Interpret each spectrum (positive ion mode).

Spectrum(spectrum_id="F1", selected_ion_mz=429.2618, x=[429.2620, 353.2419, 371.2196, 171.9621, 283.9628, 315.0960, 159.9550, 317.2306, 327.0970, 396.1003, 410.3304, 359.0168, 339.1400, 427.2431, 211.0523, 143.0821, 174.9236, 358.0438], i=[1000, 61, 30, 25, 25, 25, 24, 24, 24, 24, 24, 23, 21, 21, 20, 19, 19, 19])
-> Ion formula probably C24H38NaO5+. It comes off at 254 s.

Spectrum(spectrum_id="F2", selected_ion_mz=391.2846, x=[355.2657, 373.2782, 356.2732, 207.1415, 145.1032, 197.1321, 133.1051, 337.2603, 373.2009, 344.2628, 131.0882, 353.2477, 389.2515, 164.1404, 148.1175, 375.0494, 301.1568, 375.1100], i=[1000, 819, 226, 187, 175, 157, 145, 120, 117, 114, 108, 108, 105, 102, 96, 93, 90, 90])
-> Ion formula C24H39O4+; adduct and structure open. It comes off at 251 s.

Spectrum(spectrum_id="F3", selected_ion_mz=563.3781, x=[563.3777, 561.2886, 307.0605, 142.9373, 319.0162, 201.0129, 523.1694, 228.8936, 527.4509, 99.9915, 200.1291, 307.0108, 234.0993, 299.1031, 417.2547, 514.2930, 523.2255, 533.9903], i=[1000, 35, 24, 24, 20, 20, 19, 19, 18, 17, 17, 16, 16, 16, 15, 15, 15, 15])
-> Ion formula probably C27H56NaO10+. This ion alone may not settle the call. It comes off at 275 s.

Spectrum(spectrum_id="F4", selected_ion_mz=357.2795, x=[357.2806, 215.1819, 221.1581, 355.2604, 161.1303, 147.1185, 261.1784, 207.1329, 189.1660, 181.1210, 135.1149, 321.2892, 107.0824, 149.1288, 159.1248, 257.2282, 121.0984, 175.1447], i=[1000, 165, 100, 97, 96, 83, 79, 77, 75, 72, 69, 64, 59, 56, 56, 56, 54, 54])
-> Ion formula probably C24H37O2+. It comes off at 261 s.

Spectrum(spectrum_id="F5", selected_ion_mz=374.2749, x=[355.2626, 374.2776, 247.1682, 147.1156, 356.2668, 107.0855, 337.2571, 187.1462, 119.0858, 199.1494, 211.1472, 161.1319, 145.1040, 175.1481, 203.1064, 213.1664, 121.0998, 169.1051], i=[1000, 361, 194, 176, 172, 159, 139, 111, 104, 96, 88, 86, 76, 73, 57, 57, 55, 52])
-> Small ions: 119.0858 C9H11+, 107.0855 C8H11+. It comes off at 251 s.

Spectrum(spectrum_id="F6", selected_ion_mz=426.3212, x=[355.2641, 373.2746, 374.2779, 356.2648, 175.1477, 245.1533, 385.6648, 337.2542, 239.1810, 305.2149, 213.1649, 120.0902, 159.1275, 373.0555, 267.2557, 357.2725, 393.2100, 133.1007], i=[1000, 630, 200, 117, 83, 70, 62, 61, 56, 56, 52, 50, 50, 50, 47, 47, 47, 46], label=["C24H35O2+ (loss of H9NO3)", "C24H37O3+ (loss of 2 H2O + NH3)", "", "", "C13H19+", "", "", "C24H33O+ (loss of H11NO4)", "", "", "C16H21+", "", "", "", "", "", "", "C10H13+"])
-> [M+NH4]+ of C24H40O5; a weak lead is cholic acid, CC(CCC(=O)O)C1CCC2C3C(O)CC4CC(O)CCC4(C)C3CC(O)C12C or something close to it. Class: Steroids and steroid derivatives. It comes off at 274 s.
Possible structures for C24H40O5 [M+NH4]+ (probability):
avicholic acid, CC(CCC(=O)O)C1C(O)CC2C3C(O)CC4CC(O)CCC4(C)C3CCC21C (0.05)
1,3,12-Trihydroxycholan-24-oic acid, CC(CCC(=O)O)C1CCC2C3CCC4CC(O)CC(O)C4(C)C3CC(O)C12C (0.05)
1beta,3alpha,7alpha-Trihydroxy-5beta-cholan-24-oic Acid, CC(CCC(=O)O)C1CCC2C3C(O)CC4CC(O)CC(O)C4(C)C3CCC12C (0.04)
cholic acid, CC(CCC(=O)O)C1CCC2C3C(O)CC4CC(O)CCC4(C)C3CC(O)C12C (0.04)
none of these (0.82)

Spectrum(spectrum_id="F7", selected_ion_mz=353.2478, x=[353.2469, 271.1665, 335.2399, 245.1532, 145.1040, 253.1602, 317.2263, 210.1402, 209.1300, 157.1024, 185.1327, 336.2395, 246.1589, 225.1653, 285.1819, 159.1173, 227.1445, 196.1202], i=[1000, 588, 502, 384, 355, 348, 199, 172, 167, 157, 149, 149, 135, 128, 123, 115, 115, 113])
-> Ion formula C24H33O2+; adduct and structure open. This scan alone may not settle the call. It comes off at 253 s.

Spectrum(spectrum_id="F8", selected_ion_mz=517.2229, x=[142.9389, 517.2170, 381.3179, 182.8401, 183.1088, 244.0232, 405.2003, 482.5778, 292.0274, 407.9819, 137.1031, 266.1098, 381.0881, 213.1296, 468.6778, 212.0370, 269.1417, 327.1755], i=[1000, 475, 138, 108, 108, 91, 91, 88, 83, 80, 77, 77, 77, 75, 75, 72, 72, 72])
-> Not annotated. It comes off at 263 s.

Spectrum(spectrum_id="F9", selected_ion_mz=593.3329, x=[303.1708, 180.1022, 343.1662, 468.2483, 593.3372, 304.1761, 344.1683, 591.3168, 164.0718, 181.1042, 469.2601, 124.0745, 211.1209, 283.1453, 138.0895, 345.1781, 136.0728, 470.2580], i=[1000, 975, 407, 202, 200, 148, 132, 128, 93, 70, 61, 56, 51, 41, 37, 35, 30, 28], label=["C17H23N2O3+", "C10H14NO2+", "C19H23N2O4+", "C26H34N3O5+", "C33H45N4O6+ precursor", "", "", "", "C9H10NO2+", "", "C28H37O6+", "", "", "C17H19N2O2+", "", "", "", ""])
-> [M+H]+ of C33H44N4O6; best candidate, uncertain: Urobilinogen, CCC1=C(C)C(Cc2[nH]c(Cc3[nH]c(CC4NC(=O)C(C)=C4CC)c(C)c3CCC(=O)O)c(CCC(=O)O)c2C)NC1=O. Class: Tetrapyrroles and derivatives. It comes off at 276 s.
Possible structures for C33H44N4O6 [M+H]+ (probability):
Urobilinogen, CCC1=C(C)C(Cc2[nH]c(Cc3[nH]c(CC4NC(=O)C(C)=C4CC)c(C)c3CCC(=O)O)c(CCC(=O)O)c2C)NC1=O (0.68)
CCC1=C(C)C(Cc2[nH]c(Cc3[nH]c(CC4NC(=O)C(CC)=C4C)c(C)c3CCC(=O)O)c(CCC(=O)O)c2C)NC1=O (0.06)
none of these (0.26)

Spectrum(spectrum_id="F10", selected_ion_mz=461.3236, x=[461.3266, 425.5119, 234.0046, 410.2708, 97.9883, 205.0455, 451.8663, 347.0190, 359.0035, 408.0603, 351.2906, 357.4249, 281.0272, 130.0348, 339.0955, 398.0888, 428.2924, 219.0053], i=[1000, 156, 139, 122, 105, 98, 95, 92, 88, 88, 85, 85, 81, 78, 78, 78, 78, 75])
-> Ion formula probably C28H45O5+. This scan alone may not settle the call. It comes off at 268 s.

Spectrum(spectrum_id="F11", selected_ion_mz=440.1954, x=[177.0540, 308.0682, 251.1786, 401.3132, 175.1304, 179.0795, 178.0544, 295.0929, 307.0984, 353.1456, 428.9487, 95.0849, 117.0282, 119.0895, 205.1578, 393.0916, 396.0624, 146.0233], i=[1000, 215, 157, 157, 128, 128, 113, 108, 108, 108, 102, 96, 87, 87, 87, 84, 84, 81], label=["C10H9O3+", "", "C19H23+", "", "", "", "", "", "C19H15O4+", "", "", "C7H11+", "", "", "C14H21O+", "", "", ""])
-> Ion formula probably C21H30NO9+. This scan alone may not settle the call. It comes off at 248 s.

Spectrum(spectrum_id="F12", selected_ion_mz=407.2789, x=[353.2486, 389.2704, 371.2554, 354.2519, 307.2427, 243.1401, 335.2387, 372.2511, 213.1657, 244.1426, 285.1869, 271.1738, 407.2781, 237.1664, 231.1729, 117.0709, 199.1504, 390.2713], i=[1000, 658, 562, 350, 303, 278, 204, 173, 145, 138, 133, 121, 116, 111, 104, 94, 89, 86], label=["C24H33O2+ (loss of 3 H2O)", "C24H37O4+ (loss of H2O)", "C24H35O3+ (loss of 2 H2O)", "", "C23H31+", "", "C24H31O+ (loss of H8O4)", "", "", "", "", "", "C24H39O5+ precursor", "", "C16H23O+", "C9H9+", "", ""])
-> Ion formula C24H39O5+; adduct and structure open. Class: Steroids and steroid derivatives. This scan alone may not settle the call. It comes off at 257 s.

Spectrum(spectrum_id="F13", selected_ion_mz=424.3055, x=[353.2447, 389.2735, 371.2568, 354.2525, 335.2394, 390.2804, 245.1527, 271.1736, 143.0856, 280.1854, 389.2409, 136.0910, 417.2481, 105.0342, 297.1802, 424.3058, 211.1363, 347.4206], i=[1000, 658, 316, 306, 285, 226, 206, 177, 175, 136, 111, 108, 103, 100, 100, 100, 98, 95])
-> Ion formula C24H42NO5+; adduct and structure open. It comes off at 254 s.

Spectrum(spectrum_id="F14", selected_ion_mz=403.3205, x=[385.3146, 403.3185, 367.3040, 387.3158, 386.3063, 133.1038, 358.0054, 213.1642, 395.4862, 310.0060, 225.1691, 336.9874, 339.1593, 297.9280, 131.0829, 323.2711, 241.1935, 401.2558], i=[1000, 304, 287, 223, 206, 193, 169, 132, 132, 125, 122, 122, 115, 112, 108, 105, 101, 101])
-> Ion formula probably C26H43O3+. It comes off at 268 s.

Spectrum(spectrum_id="F15", selected_ion_mz=1187.5846, x=[347.1711, 493.2238, 229.1064, 475.2168, 219.1228, 357.1565, 247.1222, 494.2394, 329.1531, 230.1172, 111.0422, 457.2135, 348.1772, 493.2632, 311.1494, 239.0875, 119.0682, 259.1255], i=[1000, 585, 370, 290, 270, 248, 212, 201, 195, 181, 148, 145, 139, 131, 125, 111, 109, 106], label=["C16H27O8+", "C29H33O7+", "C11H17O5+", "C22H35O11+", "C10H19O5+", "C17H25O8+", "", "", "C23H21O2+", "", "", "C33H29O2+", "", "C23H41O11+", "C16H23O6+", "C19H11+", "", ""])
-> C58H91O25+; most likely C58H90O25 as [M+H]+. No structure assigned. Class: Steroids and steroid derivatives. It comes off at 264 s.
Possible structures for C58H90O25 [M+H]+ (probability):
CC(O)C(C)C(=O)OC(C)C(C)C(=O)OC1C(C)OC(OC(=O)C23CCC(C)(C)CC2C2=CCC4C5(C)CC(O)C(OC6OC(C(=O)O)C(O)C(O)C6O)C(C)(C(=O)O)C5CCC4(C)C2(C)CC3O)C(OC2OC(C)C(O)C(O)C2O)C1O (0.32)
none of these (0.68)

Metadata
Species: Homo sapiens
MS platform: impact
Time: day 2
Clinical group: healthy
Extract: ethanol-water (9:1)
Method: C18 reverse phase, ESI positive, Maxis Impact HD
Material: feces
Data set: Malawi Legume Study
